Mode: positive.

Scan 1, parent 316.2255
strong (>30%): 157.1350 [C8H17N2O+] 188.0724
medium (5-30%): 110.0743 120.0827 [C8H10N+] 132.0788 132.1028 [C6H14NO2+] 141.1040 [C7H13N2O+] 144.0829 [C10H10N+] 146.0616 [C9H8NO+] 150.0529 [C3H8N3O4+] 152.0744 153.0741 157.0628 [C6H9N2O3+] 158.1360 159.0923 [C10H11N2+] 170.0568 [C6H8N3O3+] 180.1012 185.1268 [C9H17N2O2+] 195.0884 205.0985 243.0694 245.1850 [C12H25N2O3+]
weak (<5%): 129.0641 142.0669 [C10H8N+] 156.0796 [C11H10N+] 163.0358 226.1206 299.1373
Ion formula probably C15H30N3O4+. This scan alone may not settle the call. Eluted at 207 s.
Chance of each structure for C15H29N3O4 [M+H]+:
- Ala-Ile-Ile, CCC(C)C(NC(=O)C(NC(=O)C(C)N)C(C)CC)C(=O)O: 9%
- Leu-Ala-Leu, CC(C)CC(N)C(=O)NC(C)C(=O)NC(CC(C)C)C(=O)O: 8%
- Ala-Leu-Leu, CC(C)CC(NC(=O)C(CC(C)C)NC(=O)C(C)N)C(=O)O: 8%
- Ala-Leu-Ile, CCC(C)C(NC(=O)C(CC(C)C)NC(=O)C(C)N)C(=O)O: 6%
- Ala-Ile-Leu, CCC(C)C(NC(=O)C(C)N)C(=O)NC(CC(C)C)C(=O)O: 5%
- other: 64%

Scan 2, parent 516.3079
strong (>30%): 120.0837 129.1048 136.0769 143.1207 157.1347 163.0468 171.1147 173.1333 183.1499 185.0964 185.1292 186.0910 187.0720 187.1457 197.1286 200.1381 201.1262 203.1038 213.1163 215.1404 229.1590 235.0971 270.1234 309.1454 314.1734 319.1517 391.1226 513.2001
Ion formula probably C22H46NO12+. This scan alone may not settle the call. Much of the strong signal is not assigned to this ion. Eluted at 208 s.

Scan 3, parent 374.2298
strong (>30%): 155.0826 [C7H11N2O2+] 197.1292 [C10H17N2O2+] 215.1403 [C10H19N2O3+] 268.1675 [C13H22N3O3+]
medium (5-30%): 102.0570 [C4H8NO2+] 109.0777 [C6H9N2+] 120.0812 [C8H10N+] 129.0677 [C5H9N2O2+] 132.1027 [C6H14NO2+] 137.0722 [C7H9N2O+] 141.0659 [C6H9N2O2+] 150.0593 152.1085 [C9H14NO+] 153.1414 166.0880 [C9H12NO2+] 170.1183 [C9H16NO2+] 181.1335 [C10H17N2O+] 194.1414 196.1445 [C10H18N3O+] 198.1312 216.1415 225.1244 [C11H17N2O3+] 242.1513 [C11H20N3O3+] 243.0902 243.1353 [C11H19N2O4+] 245.1863 [C12H25N2O3+] 269.1711 312.2084
Likely formula C17H31N3O6 ([M+H]+, ion C17H32N3O6+). Eluted at 210 s.

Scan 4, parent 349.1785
strong (>30%): 249.1259 [C13H17N2O3+] 349.1784 [C18H25N2O5+ (precursor)]
medium (5-30%): 101.0582 [C5H9O2+] 110.0721 120.0803 [C8H10N+] 129.1031 [C6H13N2O+] 149.0726 [C8H9N2O+] 150.0772 157.0871 [C8H13O3+] 167.0877 [C13H11+] 178.0993 250.1278 251.1353
weak (<5%): 132.0142 161.0622 165.1057 172.1061 187.0820 199.0914 218.0856 225.1754 231.1183 240.1058 244.1439 269.0616 347.1763 347.1930 347.2003
Likely formula C18H24N2O5 ([M+H]+, ion C18H25N2O5+). This scan alone may not settle the call. Eluted at 210 s.

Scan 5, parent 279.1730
strong (>30%): 120.0821 [C8H10N+]
medium (5-30%): 103.0553 [C8H7+] 107.0502 [C7H7O+] 110.0763 121.0847 122.0601 [C7H8NO+] 123.0666 123.0843 124.0499 130.0672 [C9H8N+] 135.0473 135.1003 [C6H15O3+] 136.0737 138.0894 146.0596 [C9H8NO+] 147.0907 [C9H11N2+] 149.0257 150.0534 [C8H8NO2+] 162.0916 [C10H12NO+] 166.0847 [C9H12NO2+] 188.0714 192.0675 [C10H10NO3+] 203.0946 206.0697 232.1043 260.1318 262.1112 277.1849
Likely formula C15H22N2O3 ([M+H]+, ion C15H23N2O3+). Eluted at 211 s.

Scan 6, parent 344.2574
strong (>30%): 185.1662 [C10H21N2O+]
medium (5-30%): 110.0713 [C5H8N3+] 120.0821 [C8H10N+] 132.0121 132.1023 [C6H14NO2+] 142.1253 146.0612 [C9H8NO+] 169.1353 [C9H17N2O+] 183.1499 [C10H19N2O+] 186.1693 187.1460 [C9H19N2O2+] 189.0711 199.1842 213.1611 [C11H21N2O2+] 229.1575 233.0611 233.1531 [C15H21O2+] 237.0922 239.0742 243.1122 245.1866 [C12H25N2O3+] 265.0879 266.0938 267.0669 282.0837 297.1159 298.1193 342.1802
Ion formula probably C17H34N3O4+. Eluted at 212 s.
Chance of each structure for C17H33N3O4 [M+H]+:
- Val-Ile-Ile, CCC(C)C(NC(=O)C(NC(=O)C(N)C(C)C)C(C)CC)C(=O)O: 22%
- Val-Leu-Ile, CCC(C)C(NC(=O)C(CC(C)C)NC(=O)C(N)C(C)C)C(=O)O: 17%
- Val-Ile-Leu, CCC(C)C(NC(=O)C(N)C(C)C)C(=O)NC(CC(C)C)C(=O)O: 7%
- other: 54%

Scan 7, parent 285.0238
strong (>30%): 108.0461 156.0129 [C6H6NO2S+ (*S(=O)(=O)c1ccc(N)cc1)]
medium (5-30%): 92.0510 [C6H6N+ (*c1ccc(N)cc1)] 109.0480 130.0185 157.0167
weak (<5%): 93.0529 95.0607 130.0680 132.0159 136.0793 138.0913 153.1048 158.0085 159.0821 160.0771 172.0782 175.1230 180.0431 184.0762 186.0979 191.9630 199.0910 219.0440 239.1747 242.0841 242.1745 285.0251
[M+H]+ of C10H9ClN4O2S, probably Sulfachloropyridazine, Nc1ccc(S(=O)(=O)Nc2ccc(Cl)nn2)cc1. Class: Benzene and substituted derivatives. Eluted at 213 s.
Chance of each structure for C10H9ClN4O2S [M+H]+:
- Sulfachloropyridazine, Nc1ccc(S(=O)(=O)Nc2ccc(Cl)nn2)cc1: 82%
- Sulfaclozine, Nc1ccc(S(=O)(=O)Nc2cncc(Cl)n2)cc1: 6%
- other: 12%

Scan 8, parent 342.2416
strong (>30%): 229.1568
medium (5-30%): 110.0740 114.0554 [C5H8NO2+] 120.0830 [C8H10N+] 124.0760 [C7H10NO+] 131.0513 [C9H7O+] 136.0791 145.0910 146.0609 [C9H8NO+] 153.0642 174.1340 177.1067 181.0947 181.1375 183.1504 [C10H19N2O+] 185.1649 [C10H21N2O+] 195.1550 199.1822 [C11H23N2O+] 211.1439 [C11H19N2O2+] 213.0818 222.1348 226.0844 230.1603 250.1128 275.1045 297.1576 298.1105 340.1334
[M+H]+ of C17H31N3O4; a weak lead is diprotin A, CCC(C)C(N)C(=O)N1CCCC1C(=O)NC(C(=O)O)C(C)CC or something close to it. This scan alone may not settle the call. Eluted at 217 s.
Chance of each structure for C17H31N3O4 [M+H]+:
- diprotin A, CCC(C)C(N)C(=O)N1CCCC1C(=O)NC(C(=O)O)C(C)CC: 28%
- Ile-Pro-Leu, CCC(C)C(N)C(=O)N1CCCC1C(=O)NC(CC(C)C)C(=O)O: 4%
- Ile-Leu-Pro, CCC(C)C(N)C(=O)NC(CC(C)C)C(=O)N1CCCC1C(=O)O: 3%
- other: 65%

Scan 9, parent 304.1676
strong (>30%): 146.0611 [C9H8NO+] 188.0720 [C11H10NO2+]
medium (5-30%): 112.0234 118.0656 [C8H8N+] 120.0819 [C8H10N+] 122.0596 [C7H8NO+] 130.0671 [C9H8N+] 132.0834 136.0743 [C8H10NO+] 143.0720 [C7H11O3+] 144.0839 149.0717 [C8H9N2O+] 151.0830 158.0327 159.0903 [C10H11N2+] 160.0759 [C10H10NO+] 180.1045 [C10H14NO2+] 181.1083 189.0763 201.1234 [C9H17N2O3+] 205.0961 [C11H13N2O2+] 229.0910 242.1131 243.1148 [C14H15N2O2+] 244.1217 260.1337 286.1100 288.1248
[M+H]+ of C16H21N3O3; a weak lead is Val-trp, CC(C)C(N)C(=O)NC(Cc1c[nH]c2ccccc12)C(=O)O or something close to it. Eluted at 224 s.
Chance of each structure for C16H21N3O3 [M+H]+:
- Val-trp, CC(C)C(N)C(=O)NC(Cc1c[nH]c2ccccc12)C(=O)O: 34%
- 2-(2-aminopentanoylamino)-3-(1H-indol-3-yl)propanoic acid, CCCC(N)C(=O)NC(Cc1c[nH]c2ccccc12)C(=O)O: 4%
- other: 62%

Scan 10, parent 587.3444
strong (>30%): 120.0815 [C8H10N+] 155.0713 [C8H11O3+] 159.0905 [C10H11N2+] 164.0717 [C9H10NO2+] 183.1156 [C14H15+] 197.1281 [C10H17N2O2+] 201.1254 [C9H17N2O3+] 211.1089 [C10H15N2O3+] 215.1413 228.1341 [C10H18N3O3+] 229.1200 229.1496 231.0998 243.1362 244.0984 [C14H14NO3+] 245.1122 339.1675 342.2100 [C14H32NO8+] 357.1815 [C15H25N4O6+] 470.2687
medium (5-30%): 101.0716 [C4H9N2O+] 129.1049 136.0751 [C8H10NO+] 156.0760 [C6H10N3O2+] 171.1141 [C8H15N2O2+] 214.1565 [C10H20N3O2+] 216.0985 [C8H14N3O4+] 347.1633
Likely formula C26H46N6O9 ([M+H]+, ion C26H47N6O9+). Class: Carboxylic acids and derivatives. This scan alone may not settle the call. Eluted at 225 s.

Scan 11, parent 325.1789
strong (>30%): 136.0773 [C8H10NO+] 164.0723 [C9H10NO2+]
medium (5-30%): 126.0925 [C7H12NO+] 137.0804 165.0743 182.0832 [C9H12NO3+]
weak (<5%): 120.0808 122.0611 124.0775 137.0621 139.0385 140.0732 147.0596 149.1083 164.9993 166.0790 178.0887 178.1239 180.1033 183.0846 194.1203 203.0731 222.1153 237.0392 237.1300 250.1111 267.0706 323.1985
Ion formula probably C16H25N2O5+. This spectrum alone may not be enough to confirm it. Eluted at 227 s.

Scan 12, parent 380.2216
strong (>30%): 120.0821 [C8H10N+] 136.0777 [C8H10NO+] 145.0672 152.0731 164.0729 [C9H10NO2+] 166.0881 [C9H12NO2+] 187.1468 215.1402 [C10H19N2O3+] 267.1360 361.1525 380.2168 [C19H30N3O5+ (precursor)]
medium (5-30%): 129.1031 [C6H13N2O+] 142.1238 [C8H16NO+] 146.0702 [C8H8N3+] 152.1092 [C9H14NO+] 170.0803 [C8H12NO3+] 183.1176 [C14H15+] 197.1338 [C15H17+] 200.1142 213.0997 216.0681 221.1286 [C12H17N2O2+] 268.1398 297.1308 315.1473 362.1527 378.1811 378.2092
Ion formula probably C19H30N3O5+. This scan alone may not settle the call. Eluted at 228 s.
Chance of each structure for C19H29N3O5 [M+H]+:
- Thr-Leu-Phe, CC(C)CC(NC(=O)C(N)C(C)O)C(=O)NC(Cc1ccccc1)C(=O)O: 13%
- Thr-Ile-Phe, CCC(C)C(NC(=O)C(N)C(C)O)C(=O)NC(Cc1ccccc1)C(=O)O: 13%
- Thr-Phe-Leu, CC(C)CC(NC(=O)C(Cc1ccccc1)NC(=O)C(N)C(C)O)C(=O)O: 4%
- Thr-Phe-Ile, CCC(C)C(NC(=O)C(Cc1ccccc1)NC(=O)C(N)C(C)O)C(=O)O: 3%
- other: 67%

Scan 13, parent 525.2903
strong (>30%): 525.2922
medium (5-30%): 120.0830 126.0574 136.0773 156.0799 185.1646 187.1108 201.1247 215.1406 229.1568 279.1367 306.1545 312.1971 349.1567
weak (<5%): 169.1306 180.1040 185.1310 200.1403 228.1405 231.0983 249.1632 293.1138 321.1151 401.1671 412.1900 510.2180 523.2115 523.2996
Ion formula C22H46NaO12+; adduct and structure open. Another ion of the same compound would help confirm this. Eluted at 229 s.

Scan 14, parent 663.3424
strong (>30%): 169.0983 [C8H13N2O2+] 249.1256 286.1802
medium (5-30%): 120.0820 [C8H10N+] 129.1036 [C6H13N2O+] 136.0756 [C8H10NO+] 141.1044 [C7H13N2O+] 143.1180 [C7H15N2O+] 157.1314 159.0921 [C10H11N2+] 171.1152 173.1288 [C8H17N2O2+] 189.1277 [C13H17O+] 199.1120 [C14H15O+] 215.1390 [C10H19N2O3+] 229.1226 229.1531 [C11H21N2O3+] 231.1092 [C8H15N4O4+] 243.1347 245.1171 259.1060 263.1428 277.1187 287.1761 [C17H23N2O2+] 330.1646 346.1575 387.2247 482.2319 [C26H32N3O6+]
Likely formula C31H46N6O10 ([M+H]+, ion C31H47N6O10+). Class: Polypeptides. This scan alone may not settle the call. Eluted at 230 s.
Chance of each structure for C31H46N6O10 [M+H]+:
- CC(NC(=O)C1CCCN1C(=O)C(NC(=O)C(Cc1ccccc1)NC(=O)C(N)CCC(=O)O)C(C)O)C(=O)NC(C(=O)O)C(C)C (in silico): 15%
- other: 85%

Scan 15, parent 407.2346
strong (>30%): 120.0828 [C8H10N+] 166.0878 [C9H12NO2+] 196.1467 197.1304 [C10H17N2O2+] 214.1581
medium (5-30%): 121.0852 129.0680 [C5H9N2O2+] 130.0501 [C5H8NO3+] 131.0506 [C9H7O+] 141.0686 [C11H9+] 152.1097 157.1363 159.0877 [C5H11N4O2+] 169.1358 [C9H17N2O+] 180.1022 [C10H14NO2+] 186.1317 198.1349 215.1365 224.1416 230.1283 [C13H16N3O+] 231.1163 [C18H15+] 242.1536 [C16H20NO+] 244.0965 [C14H14NO3+] 279.1724 [C15H23N2O3+] 292.2029 [C16H26N3O2+] 344.1768 389.2202 [C20H29N4O4+] 405.2030
Ion formula probably C20H31N4O5+. This scan alone may not settle the call. Eluted at 232 s.

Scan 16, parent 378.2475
strong (>30%): 120.0836 [C5H14NS+] 185.1682
medium (5-30%): 121.0864 152.0727 166.0900 [C6H16NO2S+] 172.1208 176.1148 180.1052 [C7H18NO2S+] 186.1715 213.1633 [C16H21+] 219.1548 221.1358 233.1570 [C12H25O2S+] 260.1345 263.1440 [C16H23OS+] 265.1599 [C16H25OS+] 277.1602 [C17H25OS+] 279.1787 [C17H27OS+]
weak (<5%): 122.0892 163.0403 187.1461 229.1590 [C16H21O+] 233.1655 234.1746 266.1536 273.1238 286.1473 319.1438
Ion formula probably C22H36NO2S+. Eluted at 241 s.

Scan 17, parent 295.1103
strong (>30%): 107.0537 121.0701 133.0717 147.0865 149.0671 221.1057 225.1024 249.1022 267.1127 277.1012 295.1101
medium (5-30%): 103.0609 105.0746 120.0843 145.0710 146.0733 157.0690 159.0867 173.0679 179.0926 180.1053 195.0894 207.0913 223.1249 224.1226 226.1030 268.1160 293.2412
Ion formula probably C17H15N2O3+. This scan alone may not settle the call. Much of the strong signal is not assigned to this ion. Eluted at 283 s.

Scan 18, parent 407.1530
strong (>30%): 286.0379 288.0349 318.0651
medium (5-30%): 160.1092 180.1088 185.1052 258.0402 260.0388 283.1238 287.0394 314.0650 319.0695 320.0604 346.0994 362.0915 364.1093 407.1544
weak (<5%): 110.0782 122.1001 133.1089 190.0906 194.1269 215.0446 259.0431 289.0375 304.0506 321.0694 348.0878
Reads as metal adduct ion. Eluted at 326 s.

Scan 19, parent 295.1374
strong (>30%): 107.0511 [C7H7O+] 121.0666 [C8H9O+]
medium (5-30%): 103.0555 [C8H7+] 108.0530 108.0804 122.0701 145.0671 147.0820 [C10H11O+] 149.0612 [C9H9O2+] 157.0645 [C11H9O+] 165.0695 [C13H9+] 171.0830 173.0609 [C11H9O2+] 174.0651 187.0774 [C12H11O2+] 188.0848
weak (<5%): 91.0549 [C7H7+] 104.0581 131.0508 136.0781 147.1168 150.0929 189.0968 201.0903 219.0823 [C16H11O+] 225.1375 233.0761 277.1300
Likely formula C19H18O3 ([M+H]+, ion C19H19O3+). Eluted at 406 s.

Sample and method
Source: Homo sapiens
Mass spectrometer: maXis
Study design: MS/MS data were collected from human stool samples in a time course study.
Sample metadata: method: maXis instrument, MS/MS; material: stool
Study: Human Stool Study from Human Stool
Accession: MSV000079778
